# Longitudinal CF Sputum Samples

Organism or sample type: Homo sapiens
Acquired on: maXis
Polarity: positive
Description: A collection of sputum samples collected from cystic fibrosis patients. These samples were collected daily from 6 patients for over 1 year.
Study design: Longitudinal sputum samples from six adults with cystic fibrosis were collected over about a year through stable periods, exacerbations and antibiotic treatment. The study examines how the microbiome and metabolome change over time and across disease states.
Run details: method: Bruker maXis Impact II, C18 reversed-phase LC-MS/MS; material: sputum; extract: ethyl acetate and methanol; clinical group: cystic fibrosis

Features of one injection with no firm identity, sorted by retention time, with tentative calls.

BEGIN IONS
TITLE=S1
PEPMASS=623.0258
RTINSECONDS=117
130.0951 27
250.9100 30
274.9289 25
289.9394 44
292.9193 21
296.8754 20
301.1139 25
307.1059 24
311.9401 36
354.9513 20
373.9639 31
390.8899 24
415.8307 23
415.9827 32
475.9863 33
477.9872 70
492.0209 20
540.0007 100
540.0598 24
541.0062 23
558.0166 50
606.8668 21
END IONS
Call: Likely inorganic or metal-containing ion. A better scan would help confirm this.

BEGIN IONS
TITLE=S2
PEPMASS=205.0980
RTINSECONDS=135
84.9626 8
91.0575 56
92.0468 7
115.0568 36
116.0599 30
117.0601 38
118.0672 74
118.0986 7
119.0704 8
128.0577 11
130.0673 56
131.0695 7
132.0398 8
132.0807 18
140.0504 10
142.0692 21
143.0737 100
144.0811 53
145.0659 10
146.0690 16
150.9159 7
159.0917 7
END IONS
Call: Best ion formula, uncertain: C11H13N2O2+. A better scan would help confirm this. Much of the strong signal is not assigned to this ion.

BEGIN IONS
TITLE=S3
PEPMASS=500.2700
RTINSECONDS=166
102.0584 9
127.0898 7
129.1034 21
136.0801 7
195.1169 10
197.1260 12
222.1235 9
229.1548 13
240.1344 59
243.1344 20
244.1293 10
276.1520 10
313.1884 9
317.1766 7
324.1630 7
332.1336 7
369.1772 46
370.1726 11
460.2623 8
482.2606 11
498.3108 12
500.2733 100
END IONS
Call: Best ion formula, uncertain: C22H38N5O8+.
Annotated peaks: 500.2733 C22H38N5O8+ (precursor); 482.2606 C22H36N5O7+ (loss of H2O); 370.1726 C15H24N5O6+ (loss of C7H14O2); 369.1772 C16H25N4O6+ (loss of C6H13NO2); 332.1336 C14H22NO8+ (loss of C8H16N4); 317.1766 C19H25O4+ (loss of C3H13N5O4); 244.1293 C10H18N3O4+; 243.1344 C11H19N2O4+; 240.1344 C11H18N3O3+; 229.1548 C11H21N2O3+; 222.1235 C11H16N3O2+; 197.1260 C8H15N5O+•; 195.1169 C15H15+

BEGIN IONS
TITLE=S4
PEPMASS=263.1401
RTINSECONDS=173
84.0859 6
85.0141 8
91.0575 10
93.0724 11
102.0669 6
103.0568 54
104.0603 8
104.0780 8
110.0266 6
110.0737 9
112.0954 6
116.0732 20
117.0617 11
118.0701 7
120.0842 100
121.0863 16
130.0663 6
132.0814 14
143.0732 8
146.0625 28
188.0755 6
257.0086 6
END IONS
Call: Best ion formula, uncertain: C14H19N2O3+. A better scan would help confirm this. Much of the strong signal is not assigned to this ion.

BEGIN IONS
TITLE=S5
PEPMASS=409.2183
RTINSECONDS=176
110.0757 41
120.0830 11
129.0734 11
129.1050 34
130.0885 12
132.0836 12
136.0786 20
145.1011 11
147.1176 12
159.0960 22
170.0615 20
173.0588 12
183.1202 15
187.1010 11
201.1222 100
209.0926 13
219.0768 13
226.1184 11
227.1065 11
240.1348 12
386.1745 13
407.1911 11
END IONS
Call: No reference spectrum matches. No confident formula. Small ions: 147.1176 C11H15+, 145.1011 C11H13+.

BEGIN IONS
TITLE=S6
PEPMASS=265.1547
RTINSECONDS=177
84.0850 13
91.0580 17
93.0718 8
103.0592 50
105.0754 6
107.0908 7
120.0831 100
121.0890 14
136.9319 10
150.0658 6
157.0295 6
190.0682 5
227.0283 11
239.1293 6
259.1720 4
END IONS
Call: Ion formula C14H21N2O3+; adduct and structure open. A better scan would help confirm this. Much of the strong signal is not assigned to this ion.

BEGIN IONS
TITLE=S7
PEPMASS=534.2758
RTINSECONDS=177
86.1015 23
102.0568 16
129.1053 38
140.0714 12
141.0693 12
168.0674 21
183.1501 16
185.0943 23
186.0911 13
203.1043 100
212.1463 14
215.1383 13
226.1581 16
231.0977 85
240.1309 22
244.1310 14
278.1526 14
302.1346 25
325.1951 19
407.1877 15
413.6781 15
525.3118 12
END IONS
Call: Best ion formula, uncertain: C22H40N5O10+.
Annotated peaks: 407.1877 C16H29N3O9+•; 302.1346 C12H20N3O6+; 240.1309 C6H18N5O5+; 231.0977 C9H15N2O5+; 226.1581 C16H20N+; 215.1383 C10H19N2O3+; 203.1043 C11H13N3O+•; 186.0911 C12H12NO+; 185.0943 C11H11N3+•; 183.1501 C10H19N2O+; 168.0674 C11H8N2+•; 141.0693 C11H9+; 140.0714 C7H10NO2+

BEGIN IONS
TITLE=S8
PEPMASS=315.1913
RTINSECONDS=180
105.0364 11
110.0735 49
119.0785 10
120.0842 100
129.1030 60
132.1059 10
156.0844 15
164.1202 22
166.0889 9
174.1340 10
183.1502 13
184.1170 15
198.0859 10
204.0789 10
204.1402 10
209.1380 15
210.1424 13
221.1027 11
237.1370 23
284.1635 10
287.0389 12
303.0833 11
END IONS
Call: Best ion formula, uncertain: C15H27N2O5+. A better scan would help confirm this.

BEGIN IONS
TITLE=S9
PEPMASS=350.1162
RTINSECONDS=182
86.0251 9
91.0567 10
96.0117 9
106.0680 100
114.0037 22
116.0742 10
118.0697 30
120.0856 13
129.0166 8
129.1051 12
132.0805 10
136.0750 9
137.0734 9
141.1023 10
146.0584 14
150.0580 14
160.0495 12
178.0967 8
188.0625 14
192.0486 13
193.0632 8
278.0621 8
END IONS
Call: [M+H]+ of C16H19N3O4S; a weak lead is Ampicillin, CC1(C)SC2C(NC(=O)C(N)c3ccccc3)C(=O)N2C1C(=O)O or something close to it.
Possible structures for C16H19N3O4S [M+H]+ (probability): Ampicillin, CC1(C)SC2C(NC(=O)C(N)c3ccccc3)C(=O)N2C1C(=O)O 0.58; not listed 0.42
Annotated peaks: 193.0632 C6H13N2O3S+ (loss of C10H7NO); 192.0486 C10H10NOS+ (loss of C6H10N2O3); 178.0967 C9H12N3O+ (loss of C7H8O3S); 150.0580 C5H12NO2S+; 141.1023 C7H13N2O+; 137.0734 C4H13N2OS+; 136.0750 C8H10NO+; 132.0805 C9H10N+; 106.0680 C4H12NS+; 96.0117 CH6NO2S+; 91.0567 C4H11S+

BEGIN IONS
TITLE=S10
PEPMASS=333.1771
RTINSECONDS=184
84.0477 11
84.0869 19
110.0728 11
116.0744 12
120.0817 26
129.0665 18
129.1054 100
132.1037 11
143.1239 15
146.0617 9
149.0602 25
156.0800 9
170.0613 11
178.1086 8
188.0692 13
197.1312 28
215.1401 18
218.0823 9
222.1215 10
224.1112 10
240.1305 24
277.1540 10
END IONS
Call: Best ion formula, uncertain: C16H26N2NaO4+. A better scan would help confirm this. Much of the strong signal is not assigned to this ion.

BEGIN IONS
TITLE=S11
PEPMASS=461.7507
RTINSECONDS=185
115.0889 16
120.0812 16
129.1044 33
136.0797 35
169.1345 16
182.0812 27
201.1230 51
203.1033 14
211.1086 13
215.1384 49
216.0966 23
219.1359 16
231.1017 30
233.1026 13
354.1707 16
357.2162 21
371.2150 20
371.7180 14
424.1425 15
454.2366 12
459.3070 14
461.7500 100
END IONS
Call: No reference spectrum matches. No confident formula. Small ions: 169.1345 C9H17N2O+, 120.0812 C8H10N+. Commonly read as 120.0812 (phenylalanine immonium), though other structures fit.

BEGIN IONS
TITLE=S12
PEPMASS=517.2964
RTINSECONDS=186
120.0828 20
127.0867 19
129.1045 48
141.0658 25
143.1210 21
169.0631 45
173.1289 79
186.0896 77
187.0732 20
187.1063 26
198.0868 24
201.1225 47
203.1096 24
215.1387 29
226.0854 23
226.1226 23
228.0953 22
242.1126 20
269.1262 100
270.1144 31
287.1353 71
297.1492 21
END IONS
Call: Best ion formula, uncertain: C22H41N6O8+.
Possible structures for C22H40N6O8 [M+H]+ (probability): CC(C)CC(NC(=O)C(NC(=O)C(NC(=O)C(CC(N)=O)NC(=O)C(C)N)C(C)O)C(C)C)C(=O)O 0.20; not listed 0.80
Annotated peaks: 287.1353 C11H19N4O5+; 270.1144 C19H14N2+•; 242.1126 C10H16N3O4+; 226.1226 C15H16NO+; 226.0854 C14H12NO2+; 215.1387 C10H19N2O3+; 201.1225 C9H17N2O3+; 198.0868 C8H12N3O3+; 187.0732 C8H7N6+; 173.1289 C8H17N2O2+; 169.0631 C10H7N3+•; 141.0658 C6H9N2O2+; 127.0867 C6H11N2O+

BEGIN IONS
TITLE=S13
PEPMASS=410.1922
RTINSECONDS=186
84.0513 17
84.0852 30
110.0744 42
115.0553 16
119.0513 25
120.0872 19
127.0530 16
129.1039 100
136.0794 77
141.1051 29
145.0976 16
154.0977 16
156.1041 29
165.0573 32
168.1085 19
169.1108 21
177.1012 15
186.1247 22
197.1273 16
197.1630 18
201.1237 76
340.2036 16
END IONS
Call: Ion formula C19H28N3O7+; adduct and structure open. A better scan would help confirm this. Much of the strong signal is not assigned to this ion.

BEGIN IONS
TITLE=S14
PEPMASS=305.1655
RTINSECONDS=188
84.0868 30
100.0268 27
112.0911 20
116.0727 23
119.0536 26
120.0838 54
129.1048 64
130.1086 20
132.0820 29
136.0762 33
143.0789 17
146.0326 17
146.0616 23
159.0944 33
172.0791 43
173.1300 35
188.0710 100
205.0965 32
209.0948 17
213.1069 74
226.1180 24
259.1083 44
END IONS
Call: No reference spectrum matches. No confident formula.

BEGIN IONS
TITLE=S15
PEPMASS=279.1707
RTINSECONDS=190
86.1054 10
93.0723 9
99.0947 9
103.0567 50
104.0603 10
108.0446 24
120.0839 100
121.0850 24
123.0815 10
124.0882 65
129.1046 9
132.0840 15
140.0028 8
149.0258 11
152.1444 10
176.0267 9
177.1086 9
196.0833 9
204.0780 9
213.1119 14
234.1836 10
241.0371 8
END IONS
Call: C15H23N2O3+; most likely C15H22N2O3 as [M+H]+. No structure assigned. Much of the strong signal is not assigned to this ion.

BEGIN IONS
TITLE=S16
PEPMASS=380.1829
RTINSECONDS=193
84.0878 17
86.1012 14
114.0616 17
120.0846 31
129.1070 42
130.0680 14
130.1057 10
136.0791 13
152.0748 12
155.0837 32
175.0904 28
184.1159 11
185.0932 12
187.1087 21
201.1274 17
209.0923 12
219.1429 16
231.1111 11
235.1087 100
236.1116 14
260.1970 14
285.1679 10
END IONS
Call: Best ion formula, uncertain: C18H26N3O6+. A better scan would help confirm this. Much of the strong signal is not assigned to this ion.

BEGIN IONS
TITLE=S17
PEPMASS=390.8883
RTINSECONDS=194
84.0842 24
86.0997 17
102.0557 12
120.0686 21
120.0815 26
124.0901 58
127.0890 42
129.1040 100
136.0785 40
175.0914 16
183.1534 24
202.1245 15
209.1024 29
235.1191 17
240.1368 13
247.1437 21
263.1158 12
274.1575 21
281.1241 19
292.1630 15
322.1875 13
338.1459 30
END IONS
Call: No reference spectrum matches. No confident formula. Small ions: 120.0815 C8H10N+, 102.0557 C4H8NO2+. Commonly read as 120.0815 (phenylalanine immonium), though other structures fit.

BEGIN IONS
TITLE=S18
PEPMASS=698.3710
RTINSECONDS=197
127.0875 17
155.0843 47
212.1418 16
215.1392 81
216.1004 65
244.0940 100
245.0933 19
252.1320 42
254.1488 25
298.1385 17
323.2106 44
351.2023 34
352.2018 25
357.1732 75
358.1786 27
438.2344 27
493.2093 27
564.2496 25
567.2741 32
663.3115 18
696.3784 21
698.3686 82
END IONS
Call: Best ion formula, uncertain: C31H52N7O11+. A better scan would help confirm this.
Annotated peaks: 698.3686 C31H52N7O11+ (precursor); 567.2741 C25H39N6O9+ (loss of C6H13NO2); 352.2018 C21H26N3O2+; 245.0933 C13H13N2O3+; 215.1392 C10H19N2O3+; 127.0875 C6H11N2O+

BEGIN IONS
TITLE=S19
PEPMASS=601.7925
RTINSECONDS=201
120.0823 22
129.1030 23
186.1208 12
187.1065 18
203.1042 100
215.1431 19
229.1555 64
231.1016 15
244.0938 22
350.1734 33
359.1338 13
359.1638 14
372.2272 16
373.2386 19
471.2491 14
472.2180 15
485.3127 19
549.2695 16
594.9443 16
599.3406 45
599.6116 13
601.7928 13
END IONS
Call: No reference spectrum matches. No confident formula. Small ions: 129.1030 C6H13N2O+.

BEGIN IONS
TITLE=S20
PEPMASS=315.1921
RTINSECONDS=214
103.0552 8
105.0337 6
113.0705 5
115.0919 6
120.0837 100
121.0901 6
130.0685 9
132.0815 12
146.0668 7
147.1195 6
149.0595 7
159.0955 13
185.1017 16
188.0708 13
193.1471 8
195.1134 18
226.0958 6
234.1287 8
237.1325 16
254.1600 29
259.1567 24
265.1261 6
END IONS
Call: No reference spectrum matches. No confident formula. Small ions: 113.0705 C5H9N2O+, 103.0552 C8H7+.

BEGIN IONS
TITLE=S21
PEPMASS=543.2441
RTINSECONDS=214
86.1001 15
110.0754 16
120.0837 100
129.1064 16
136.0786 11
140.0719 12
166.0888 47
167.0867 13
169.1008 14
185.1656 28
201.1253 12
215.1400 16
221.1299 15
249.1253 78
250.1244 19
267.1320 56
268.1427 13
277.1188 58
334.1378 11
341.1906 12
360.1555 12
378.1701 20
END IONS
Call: C27H35N4O8+; most likely C27H34N4O8 as [M+H]+. No structure assigned.
Possible structures for C27H34N4O8 [M+H]+ (probability): CC(O)C(NC(=O)C(CCC(=O)O)NC(=O)C(N)Cc1ccccc1)C(=O)NC(Cc1ccccc1)C(=O)O (in silico) 0.16; not listed 0.84
Annotated peaks: 378.1701 C23H24NO4+ (loss of C4H11N3O4); 360.1555 C18H22N3O5+ (loss of C9H13NO3); 277.1188 C14H17N2O4+; 268.1427 C13H20N2O4+•; 249.1253 C16H15N3+•; 221.1299 C12H17N2O2+; 215.1400 C10H19N2O3+; 201.1253 C12H15N3+•; 185.1656 C10H21N2O+; 169.1008 C13H13+

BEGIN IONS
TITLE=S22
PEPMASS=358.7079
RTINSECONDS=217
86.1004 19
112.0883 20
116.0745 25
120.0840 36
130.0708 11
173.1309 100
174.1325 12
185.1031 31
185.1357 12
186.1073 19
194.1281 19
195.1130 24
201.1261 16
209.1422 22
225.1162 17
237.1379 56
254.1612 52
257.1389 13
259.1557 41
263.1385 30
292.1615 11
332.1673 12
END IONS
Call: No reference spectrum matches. No confident formula.
